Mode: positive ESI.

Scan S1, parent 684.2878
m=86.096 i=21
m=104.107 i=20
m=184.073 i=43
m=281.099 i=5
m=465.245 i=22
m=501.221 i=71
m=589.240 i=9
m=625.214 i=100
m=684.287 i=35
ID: Neutral losses: C3H9N to 625.214. Fragments with one fitting formula: 104.107 C5H14NO+, 86.096 C5H12N+. Often a marker: 104.107 (choline); isomers are possible. Tentative formulas, best first: C36H43N3NaO9+ (90% of fragment height). Elutes at 11.7 min.

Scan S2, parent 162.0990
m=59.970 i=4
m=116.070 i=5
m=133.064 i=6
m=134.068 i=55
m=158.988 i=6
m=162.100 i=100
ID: Composition C11H13O+; not identified further. The selected precursor is its M+1 isotope peak. Elutes at 11.9 min.

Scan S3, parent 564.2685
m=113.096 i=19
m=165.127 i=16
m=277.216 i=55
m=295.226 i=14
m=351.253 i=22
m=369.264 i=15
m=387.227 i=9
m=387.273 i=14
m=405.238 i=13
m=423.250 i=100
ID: Neutral losses: C2H8NO4P to 423.250. Fragments with one fitting formula: 165.127 C11H17O+, 113.096 C7H13O+. Tentative formulas, best first: C27H44NNaO8P+ (100% of fragment height). Elutes at 12.1 min.

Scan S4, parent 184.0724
m=60.081 i=7 [C3H10N+]
m=69.070 i=2 [C5H9+]
m=83.085 i=3
m=86.096 i=28 [C5H12N+]
m=100.076 i=2 [C5H10NO+]
m=111.080 i=2
m=125.000 i=14 [C2H6O4P+]
m=149.132 i=7
m=167.143 i=5
m=184.073 i=100 [C5H15NO4P+ (precursor)]
ID: Best ion formula, uncertain: C5H15NO4P+. Confidence 0.66. Elutes at 12.3 min.

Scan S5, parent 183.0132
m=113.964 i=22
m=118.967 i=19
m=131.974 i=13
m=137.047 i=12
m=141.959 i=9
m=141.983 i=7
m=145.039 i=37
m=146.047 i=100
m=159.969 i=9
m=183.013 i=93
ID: Likely calcium adduct ion: CaC5H9N3S+. Confidence 0.53. Elutes at 12.4 min.

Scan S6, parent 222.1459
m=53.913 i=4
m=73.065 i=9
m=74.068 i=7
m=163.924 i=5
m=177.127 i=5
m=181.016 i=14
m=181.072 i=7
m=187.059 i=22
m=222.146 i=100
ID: Best ion formula, uncertain: C11H21NNaO2+. This ion alone may not settle the call. Elutes at 12.4 min.

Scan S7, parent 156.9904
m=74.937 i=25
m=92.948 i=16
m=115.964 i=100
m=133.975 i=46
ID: Likely inorganic or metal-containing ion. Confidence 0.80. Elutes at 12.6 min.

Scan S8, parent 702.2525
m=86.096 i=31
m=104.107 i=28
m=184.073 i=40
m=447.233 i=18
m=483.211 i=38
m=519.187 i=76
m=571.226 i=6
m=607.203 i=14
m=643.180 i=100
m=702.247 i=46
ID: Neutral losses: C3H9N to 643.180. Fragments with one fitting formula: 104.107 C5H14NO+, 86.096 C5H12N+. Often a marker: 104.107 (choline); isomers are possible. Elutes at 12.7 min.

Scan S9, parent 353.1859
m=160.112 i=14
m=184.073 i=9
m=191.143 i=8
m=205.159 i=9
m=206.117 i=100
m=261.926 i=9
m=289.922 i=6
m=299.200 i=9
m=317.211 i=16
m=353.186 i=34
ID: Fragments with one fitting formula: 160.112 C11H14N+. Tentative formulas, best first: C21H25N2O3+ (61% of fragment height). Elutes at 12.8 min.

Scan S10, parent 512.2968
m=81.070 i=9 [C6H9+]
m=95.085 i=7 [C7H11+]
m=104.107 i=6 [C5H14NO+]
m=184.074 i=11 [C5H15NO4P+]
m=243.211 i=7
m=261.220 i=9 [C18H29O+]
m=279.231 i=11 [C18H31O2+]
m=335.257 i=100 [C21H35O3+]
m=353.267 i=69 [C21H37O4+]
m=476.277 i=7 [C23H43NO7P+]
ID: A weak lead: LPE 18:1;O2, C23H46NO9P, [M+H]+. Confidence 0.64. Elutes at 12.8 min.

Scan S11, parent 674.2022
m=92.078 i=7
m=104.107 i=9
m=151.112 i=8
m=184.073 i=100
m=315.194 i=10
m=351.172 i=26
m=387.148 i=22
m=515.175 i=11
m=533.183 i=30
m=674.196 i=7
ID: Neutral losses: C2H8NO4P to 533.183. Fragments with one fitting formula: 151.112 C10H15O+, 104.107 C5H14NO+. Elutes at 13.0 min.

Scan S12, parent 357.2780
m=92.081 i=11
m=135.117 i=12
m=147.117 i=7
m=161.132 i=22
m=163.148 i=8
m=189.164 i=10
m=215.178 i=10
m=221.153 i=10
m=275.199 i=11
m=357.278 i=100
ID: Fragments with one fitting formula: 163.148 C12H19+, 161.132 C12H17+, 147.117 C11H15+, 135.117 C10H15+. Elutes at 13.2 min.

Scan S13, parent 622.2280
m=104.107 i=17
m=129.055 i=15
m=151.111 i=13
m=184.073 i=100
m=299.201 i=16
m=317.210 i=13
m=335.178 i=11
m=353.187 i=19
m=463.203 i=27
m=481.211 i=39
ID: Neutral losses: C2H8NO4P to 481.211. Fragments with one fitting formula: 151.111 C10H15O+, 129.055 C6H9O3+, 104.107 C5H14NO+. Often a marker: 104.107 (choline); isomers are possible. Elutes at 13.2 min.

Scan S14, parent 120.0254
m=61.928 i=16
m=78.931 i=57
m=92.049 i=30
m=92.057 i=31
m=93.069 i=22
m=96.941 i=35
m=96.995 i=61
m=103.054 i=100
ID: Unknown. Elutes at 13.2 min.

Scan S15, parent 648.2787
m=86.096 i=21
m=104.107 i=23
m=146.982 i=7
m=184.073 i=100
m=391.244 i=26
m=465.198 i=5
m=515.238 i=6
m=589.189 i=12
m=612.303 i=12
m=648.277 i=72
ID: Neutral losses: HCl to 612.303. Fragments with one fitting formula: 104.107 C5H14NO+, 86.096 C5H12N+. Often a marker: 104.107 (choline); isomers are possible. Elutes at 13.3 min.

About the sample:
Sample origin: Homo sapiens
Material: serum
Method: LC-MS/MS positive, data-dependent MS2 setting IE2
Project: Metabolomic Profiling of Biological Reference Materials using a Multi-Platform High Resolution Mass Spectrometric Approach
